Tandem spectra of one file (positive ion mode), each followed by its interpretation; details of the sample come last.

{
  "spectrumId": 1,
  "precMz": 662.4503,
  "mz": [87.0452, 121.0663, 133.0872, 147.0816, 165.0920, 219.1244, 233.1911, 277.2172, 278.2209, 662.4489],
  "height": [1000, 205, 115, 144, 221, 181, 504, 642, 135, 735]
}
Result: Tentatively CCCCCCCCc1ccc(OCCOCCOCCOCCOCCOCCOCCOCCOCCOC(C)=O)cc1 or a related isomer (C34H60O11, [M+NH4]+). Elutes at 7.2 min.
Assigned peaks: 662.4489 = C34H64NO11+ precursor | 277.2172 = C18H29O2+ | 233.1911 = C16H25O+ | 219.1244 = C10H19O5+ | 165.0920 = C10H13O2+ | 147.0816 = C10H11O+ | 133.0872 = C6H13O3+ | 87.0452 = C4H7O2+
Structure candidates for C34H60O11 [M+NH4]+, most likely first: 0.22 CCCCCCCCc1ccc(OCCOCCOCCOCCOCCOCCOCCOCCOCCOC(C)=O)cc1 | 0.06 CC(=O)OCCOCCOCCOCCOCCOCCOCCOCCOCCOc1ccc(C(C)(C)CC(C)(C)C)cc1 (in silico) | 0.72 not listed

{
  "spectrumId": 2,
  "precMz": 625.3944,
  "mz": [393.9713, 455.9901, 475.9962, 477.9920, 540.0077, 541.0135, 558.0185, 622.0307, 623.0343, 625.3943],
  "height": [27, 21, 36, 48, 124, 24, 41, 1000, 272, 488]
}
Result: Tentative composition C32H58NaO10+. This ion alone may not settle the call. Some main peaks are unassigned, so the spectrum may be mixed. Elutes at 6.9 min.

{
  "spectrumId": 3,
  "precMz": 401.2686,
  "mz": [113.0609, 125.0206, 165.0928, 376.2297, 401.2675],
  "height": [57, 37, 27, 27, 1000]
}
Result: Tentative composition C25H37O4+. Elutes at 7.7 min.

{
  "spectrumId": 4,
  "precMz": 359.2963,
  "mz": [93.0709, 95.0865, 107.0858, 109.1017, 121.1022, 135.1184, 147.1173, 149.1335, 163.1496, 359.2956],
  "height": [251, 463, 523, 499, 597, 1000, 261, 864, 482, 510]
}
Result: Tentatively Lithocholic acid, CC(CCC(=O)O)C1CCC2C3CCC4CC(O)CCC4(C)C3CCC12C (C24H40O3, [M+H-H2O]+). Class: Steroids and steroid derivatives. Elutes at 6.8 min.
Assigned peaks: 359.2956 = C24H39O2+ precursor | 163.1496 = C12H19+ | 149.1335 = C11H17+ | 147.1173 = C11H15+ | 121.1022 = C9H13+ | 109.1017 = C8H13+ | 107.0858 = C8H11+ | 95.0865 = C7H11+ | 93.0709 = C7H9+
Structure candidates for C24H40O3 [M+H-H2O]+, most likely first: 0.59 Lithocholic acid, CC(CCC(=O)O)C1CCC2C3CCC4CC(O)CCC4(C)C3CCC12C | 0.04 CC(CCC(=O)O)C1CCC2C3CCC4CCCC(O)C4(C)C3CCC12C | 0.03 7alpha-Hydroxy-5beta-cholan-24-oic Acid, CC(CCC(=O)O)C1CCC2C3C(O)CC4CCCCC4(C)C3CCC12C | 0.34 not listed

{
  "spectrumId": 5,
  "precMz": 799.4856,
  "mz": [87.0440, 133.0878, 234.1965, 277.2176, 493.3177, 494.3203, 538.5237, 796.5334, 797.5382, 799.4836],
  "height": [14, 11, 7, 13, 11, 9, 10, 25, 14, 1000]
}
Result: Tentative composition C40H72NaO14+. This ion alone may not settle the call. Elutes at 7.1 min.

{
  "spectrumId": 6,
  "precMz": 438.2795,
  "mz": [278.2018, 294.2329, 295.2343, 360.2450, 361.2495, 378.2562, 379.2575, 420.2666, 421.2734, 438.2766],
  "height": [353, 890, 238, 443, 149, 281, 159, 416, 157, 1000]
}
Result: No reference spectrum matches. No confident formula. Elutes at 8.1 min.

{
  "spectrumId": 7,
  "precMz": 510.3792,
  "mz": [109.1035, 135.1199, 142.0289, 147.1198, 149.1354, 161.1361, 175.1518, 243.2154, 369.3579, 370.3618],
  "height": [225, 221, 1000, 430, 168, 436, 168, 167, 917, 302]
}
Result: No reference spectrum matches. No confident formula. Elutes at 8.0 min.

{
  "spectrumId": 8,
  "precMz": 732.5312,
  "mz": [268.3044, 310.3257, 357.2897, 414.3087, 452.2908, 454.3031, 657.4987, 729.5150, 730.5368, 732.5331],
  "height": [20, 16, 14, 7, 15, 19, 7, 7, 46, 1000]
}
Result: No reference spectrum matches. No confident formula. Losses from the precursor: C2H5NO2 to 657.4987. Elutes at 9.6 min.

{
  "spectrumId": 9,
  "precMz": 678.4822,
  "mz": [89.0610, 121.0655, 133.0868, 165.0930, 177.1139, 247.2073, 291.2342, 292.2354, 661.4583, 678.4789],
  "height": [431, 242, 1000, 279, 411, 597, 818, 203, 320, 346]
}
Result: Tentatively CCCCCCCCCc1ccc(OCCOCCOCCOCCOCCOCCOCCOCCOCCOCCO)cc1 or a related isomer (C35H64O11, [M+NH4]+). Elutes at 7.0 min.
Assigned peaks: 678.4789 = C35H68NO11+ precursor | 661.4583 = C35H65O11+ loss of NH3 | 291.2342 = C19H31O2+ | 247.2073 = C17H27O+ | 133.0868 = C6H13O3+ | 121.0655 = C8H9O+ | 89.0610 = C4H9O2+
Structure candidates for C35H64O11 [M+NH4]+, most likely first: 0.27 CCCCCCCCCc1ccc(OCCOCCOCCOCCOCCOCCOCCOCCOCCOCCO)cc1 | 0.16 CCCCCCC(C)(C)c1ccc(OCCOCCOCCOCCOCCOCCOCCOCCOCCOCCO)cc1 | 0.04 CC(C)CC(C)CC(C)c1ccc(OCCOCCOCCOCCOCCOCCOCCOCCOCCOCCO)cc1 | 0.53 not listed

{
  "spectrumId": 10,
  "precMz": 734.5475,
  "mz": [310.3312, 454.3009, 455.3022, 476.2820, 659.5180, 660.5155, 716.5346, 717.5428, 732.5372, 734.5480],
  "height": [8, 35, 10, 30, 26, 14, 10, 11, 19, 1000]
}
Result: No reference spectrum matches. Formula candidates: C45H72N3O5+ 0.57. Top candidate: [M+H]+ of C45H71N3O5. Assuming C45H72N3O5+: peaks explained: 716.5346 C45H70N3O4+, 660.5155 C42H66N3O3+, 659.5180 C43H67N2O3+, 476.2820 C30H38NO4+. Losses from the precursor: C2H5NO2 to 659.5180. Elutes at 9.8 min.

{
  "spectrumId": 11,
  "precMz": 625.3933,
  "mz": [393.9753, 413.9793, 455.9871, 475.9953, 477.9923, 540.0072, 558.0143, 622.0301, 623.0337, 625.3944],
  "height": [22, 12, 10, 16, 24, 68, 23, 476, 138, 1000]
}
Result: Tentative composition C32H58NaO10+. This ion alone may not settle the call. Elutes at 12.0 min.

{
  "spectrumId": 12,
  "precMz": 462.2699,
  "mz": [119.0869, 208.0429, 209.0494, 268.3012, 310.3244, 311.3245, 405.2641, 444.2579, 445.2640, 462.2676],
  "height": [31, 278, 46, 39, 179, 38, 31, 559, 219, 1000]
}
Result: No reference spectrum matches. Formula candidates: C26H40NO4S+ 0.20. Low-mass fragments fit 119.0869 C9H11+. Elutes at 7.5 min.

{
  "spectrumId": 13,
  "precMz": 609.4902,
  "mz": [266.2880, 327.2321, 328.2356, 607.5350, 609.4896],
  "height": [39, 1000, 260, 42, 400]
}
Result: Tentative composition C38H66NaO4+. Elutes at 11.4 min.
Structure candidates for C38H66O4 [M+Na]+, most likely first: 0.07 CCCCCC=CCC=CCC=CCC=CCCCC(=O)OC(CCCCCCCCC)CCCCCCCC(=O)O | 0.05 CCCCCC=CCC=CCC=CCC=CCCCC(=O)OC(CCCCCCC)CCCCCCCCCC(=O)O | 0.05 12-hydroxy stearic acid-C20:4, CCCCCC=CCC=CCC=CCC=CCCCC(=O)OC(CCCCCC)CCCCCCCCCCC(=O)O | 0.04 CCCCCC=CCC=CCC=CCC=CCCCC(=O)OC(CCCCCCCCCCC)CCCCCC(=O)O | 0.04 CCCCCC=CCC=CCC=CCC=CCCCC(=O)OC(CCCCCCCC)CCCCCCCCC(=O)O | 0.75 not listed

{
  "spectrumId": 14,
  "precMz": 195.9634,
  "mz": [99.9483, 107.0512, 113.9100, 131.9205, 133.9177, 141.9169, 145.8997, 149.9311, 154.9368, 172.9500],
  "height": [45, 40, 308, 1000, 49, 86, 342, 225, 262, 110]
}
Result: Likely inorganic or metal-containing ion. Elutes at 12.3 min.

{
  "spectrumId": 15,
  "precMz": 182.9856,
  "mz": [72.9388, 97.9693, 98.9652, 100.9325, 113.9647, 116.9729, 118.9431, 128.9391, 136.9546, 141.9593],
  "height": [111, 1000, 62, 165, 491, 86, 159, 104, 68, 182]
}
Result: Likely inorganic or metal-containing ion. Elutes at 12.3 min.

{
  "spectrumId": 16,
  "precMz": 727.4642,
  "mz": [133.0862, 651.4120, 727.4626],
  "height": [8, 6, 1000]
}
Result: C37H68NaO12+; most likely C37H68O12 as [M+Na]+. No structure assigned. This ion alone may not settle the call. Elutes at 7.0 min.
Assigned peaks: 727.4626 = C37H68NaO12+ precursor | 133.0862 = C6H13O3+

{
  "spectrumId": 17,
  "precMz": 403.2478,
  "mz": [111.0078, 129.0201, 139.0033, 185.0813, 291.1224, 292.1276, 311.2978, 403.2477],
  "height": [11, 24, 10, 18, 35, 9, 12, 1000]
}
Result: Tentative composition C22H36NaO5+. Elutes at 7.3 min.
Assigned peaks: 403.2477 = C22H36NaO5+ precursor | 291.1224 = C14H20NaO5+ | 185.0813 = C9H13O4+ | 111.0078 = C5H3O3+
Structure candidates for C22H36O5 [M+Na]+, most likely first: 0.21 dioctyl furan-2,5-dicarboxylate, CCCCCCCCOC(=O)c1ccc(C(=O)OCCCCCCCC)o1 | 0.10 bis(2-ethylhexyl) furan-2,5-dicarboxylate, CCCCC(CC)COC(=O)c1ccc(C(=O)OCC(CC)CCCC)o1 | 0.06 bis(2-ethylhexyl) furan-2,4-dicarboxylate, CCCCC(CC)COC(=O)c1coc(C(=O)OCC(CC)CCCC)c1 | 0.05 bis(2-ethylhexyl) furan-3,4-dicarboxylate, CCCCC(CC)COC(=O)c1cocc1C(=O)OCC(CC)CCCC | 0.04 dioctyl furan-3,4-dicarboxylate, CCCCCCCCOC(=O)c1cocc1C(=O)OCCCCCCCC | 0.54 not listed

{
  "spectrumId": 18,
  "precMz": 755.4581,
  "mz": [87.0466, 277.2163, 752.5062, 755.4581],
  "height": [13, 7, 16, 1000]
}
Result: The ion is C38H68NaO13+. This ion alone may not settle the call. Elutes at 7.1 min.

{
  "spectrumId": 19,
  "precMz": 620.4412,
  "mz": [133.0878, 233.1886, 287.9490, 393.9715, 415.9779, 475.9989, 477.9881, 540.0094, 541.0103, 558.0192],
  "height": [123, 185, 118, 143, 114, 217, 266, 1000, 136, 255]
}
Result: Tentative composition C32H62NO10+. A better scan would help confirm this. Some main peaks are unassigned, so the spectrum may be mixed. Elutes at 11.9 min.

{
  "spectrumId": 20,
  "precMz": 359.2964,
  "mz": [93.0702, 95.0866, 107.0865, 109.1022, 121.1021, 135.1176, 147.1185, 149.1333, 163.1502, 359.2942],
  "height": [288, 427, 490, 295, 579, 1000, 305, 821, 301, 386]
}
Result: Tentatively Lithocholic acid, CC(CCC(=O)O)C1CCC2C3CCC4CC(O)CCC4(C)C3CCC12C (C24H40O3, [M+H-H2O]+). Elutes at 6.8 min.
Assigned peaks: 359.2942 = C24H39O2+ precursor | 149.1333 = C11H17+ | 135.1176 = C10H15+ | 121.1021 = C9H13+ | 109.1022 = C8H13+ | 107.0865 = C8H11+ | 95.0866 = C7H11+ | 93.0702 = C7H9+
Structure candidates for C24H40O3 [M+H-H2O]+, most likely first: 0.59 Lithocholic acid, CC(CCC(=O)O)C1CCC2C3CCC4CC(O)CCC4(C)C3CCC12C | 0.04 CC(CCC(=O)O)C1CCC2C3CCC4CCCC(O)C4(C)C3CCC12C | 0.03 7alpha-Hydroxy-5beta-cholan-24-oic Acid, CC(CCC(=O)O)C1CCC2C3C(O)CC4CCCCC4(C)C3CCC12C | 0.34 not listed

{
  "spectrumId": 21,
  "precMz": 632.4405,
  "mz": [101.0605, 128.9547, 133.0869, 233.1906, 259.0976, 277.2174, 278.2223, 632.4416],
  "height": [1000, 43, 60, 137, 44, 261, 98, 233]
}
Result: Tentatively CCCCCCCCc1ccc(OCCOCCOCCOCCOCCOCCOCCOCCC(=O)OCC)cc1 or a related isomer (C33H58O10, [M+NH4]+). Elutes at 7.5 min.
Assigned peaks: 632.4416 = C33H62NO10+ precursor | 277.2174 = C18H29O2+ | 259.0976 = C15H15O4+ | 233.1906 = C16H25O+ | 133.0869 = C6H13O3+ | 101.0605 = C5H9O2+
Structure candidates for C33H58O10 [M+NH4]+, most likely first: 0.08 CCC(=O)OCCOCCOCCOCCOCCOCCOCCOCCOc1ccc(C(C)(C)CC(C)(C)C)cc1 (in silico) | 0.03 CCCCCCCCc1ccc(OCCOCCOCCOCCOCCOCCOCCOCCC(=O)OCC)cc1 | 0.89 not listed

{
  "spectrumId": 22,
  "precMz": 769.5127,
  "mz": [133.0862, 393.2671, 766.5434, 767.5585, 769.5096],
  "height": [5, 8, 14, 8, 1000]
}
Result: Tentative composition C40H74NaO12+. This ion alone may not settle the call. Elutes at 7.7 min.

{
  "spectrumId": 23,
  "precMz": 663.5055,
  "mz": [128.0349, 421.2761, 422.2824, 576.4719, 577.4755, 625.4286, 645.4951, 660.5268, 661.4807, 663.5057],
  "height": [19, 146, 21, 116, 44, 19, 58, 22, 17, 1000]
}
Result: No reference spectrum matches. No confident formula. Losses from the precursor: H2O to 645.4951. Low-mass fragments fit 128.0349 C5H6NO3+. Elutes at 9.9 min.

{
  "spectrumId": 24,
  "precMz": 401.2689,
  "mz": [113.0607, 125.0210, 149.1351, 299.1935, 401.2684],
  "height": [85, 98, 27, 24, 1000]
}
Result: C23H38NaO4+; most likely C23H38O4 as [M+Na]+. No structure assigned. A better scan would help confirm this. Elutes at 7.8 min.
Assigned peaks: 401.2684 = C23H38NaO4+ precursor | 125.0210 = C4H6NaO3+ | 113.0607 = C6H9O2+
Structure candidates for C23H38O4 [M+Na]+, most likely first: 0.10 Persenone A, CCCCCC=CCC=CCCCCCC=CC(=O)CC(O)COC(C)=O | 0.90 not listed

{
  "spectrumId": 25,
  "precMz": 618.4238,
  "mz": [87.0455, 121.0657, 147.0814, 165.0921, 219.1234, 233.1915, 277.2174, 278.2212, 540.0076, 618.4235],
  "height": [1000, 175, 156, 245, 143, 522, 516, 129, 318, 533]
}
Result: The ion is C32H60NO10+. Elutes at 7.2 min.
Assigned peaks: 618.4235 = C32H60NO10+ precursor | 277.2174 = C18H29O2+ | 233.1915 = C16H25O+ | 219.1234 = C10H19O5+ | 165.0921 = C10H13O2+ | 147.0814 = C10H11O+ | 121.0657 = C8H9O+

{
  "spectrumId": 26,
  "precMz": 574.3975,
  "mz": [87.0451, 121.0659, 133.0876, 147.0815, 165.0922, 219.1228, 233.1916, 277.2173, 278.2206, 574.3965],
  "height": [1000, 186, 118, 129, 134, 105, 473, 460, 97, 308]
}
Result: C30H56NO9+; most likely C30H52O9 as [M+NH4]+. No structure assigned. A better scan would help confirm this. Elutes at 7.2 min.
Assigned peaks: 574.3965 = C30H56NO9+ precursor | 277.2173 = C18H29O2+ | 233.1916 = C16H25O+ | 219.1228 = C10H19O5+ | 165.0922 = C10H13O2+ | 147.0815 = C10H11O+ | 121.0659 = C8H9O+ | 87.0451 = C4H7O2+
Structure candidates for C30H52O9 [M+NH4]+, most likely first: 0.16 CC(=O)OCCOCCOCCOCCOCCOCCOCCOc1ccc(C(C)(C)CC(C)(C)C)cc1 (in silico) | 0.15 CCCCCCCCc1ccc(OCCOCCOCCOCCOCCOCCOCCOC(C)=O)cc1 | 0.04 CCCCCCCCc1ccc(OCCOCCOCCOCCOCCOCCOCCOCC=O)cc1 | 0.65 not listed

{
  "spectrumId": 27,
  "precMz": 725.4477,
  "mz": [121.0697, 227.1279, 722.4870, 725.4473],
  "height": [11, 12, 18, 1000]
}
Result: The ion is C37H66NaO12+. This ion alone may not settle the call. Elutes at 7.4 min.

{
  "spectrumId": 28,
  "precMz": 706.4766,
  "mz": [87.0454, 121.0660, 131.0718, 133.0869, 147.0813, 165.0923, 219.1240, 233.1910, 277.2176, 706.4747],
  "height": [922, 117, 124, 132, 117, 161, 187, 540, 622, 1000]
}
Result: C36H68NO12+; most likely C36H64O12 as [M+NH4]+. No structure assigned. A better scan would help confirm this. Elutes at 7.1 min.
Assigned peaks: 706.4747 = C36H68NO12+ precursor | 277.2176 = C18H29O2+ | 233.1910 = C16H25O+ | 219.1240 = C10H19O5+ | 165.0923 = C10H13O2+ | 147.0813 = C10H11O+ | 133.0869 = C6H13O3+ | 121.0660 = C8H9O+
Structure candidates for C36H64O12 [M+NH4]+, most likely first: 0.18 CCCCCCCCc1ccc(OCCOCCOCCOCCOCCOCCOCCOCCOCCOCCOC(C)=O)cc1 | 0.12 CC(=O)OCCOCCOCCOCCOCCOCCOCCOCCOCCOCCOc1ccc(C(C)(C)CC(C)(C)C)cc1 (in silico) | 0.70 not listed

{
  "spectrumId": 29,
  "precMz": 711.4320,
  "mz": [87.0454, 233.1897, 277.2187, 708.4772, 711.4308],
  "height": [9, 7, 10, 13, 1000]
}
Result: Tentative composition C36H64NaO12+. Elutes at 7.1 min.

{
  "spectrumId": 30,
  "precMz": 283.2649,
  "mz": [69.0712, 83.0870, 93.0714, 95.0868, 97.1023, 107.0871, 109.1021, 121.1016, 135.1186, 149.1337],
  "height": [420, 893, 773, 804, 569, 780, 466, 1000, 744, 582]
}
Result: The ion is C18H35O2+. A better scan would help confirm this. Elutes at 7.1 min.

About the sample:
Species: Homo sapiens
Mass spectrometer: maXis
Preparation in this study: Feces extracted in 50% MeOH with sulfamethazine, diluted 10x, C18 reversed-phase UHPLC on a Bruker maXis Impact QTOF.
Material: feces
Method: C18 RP-UHPLC, Bruker maXis Impact
Extract: 50% methanol
Clinical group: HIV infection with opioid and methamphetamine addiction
Treatment: with buffer
Title: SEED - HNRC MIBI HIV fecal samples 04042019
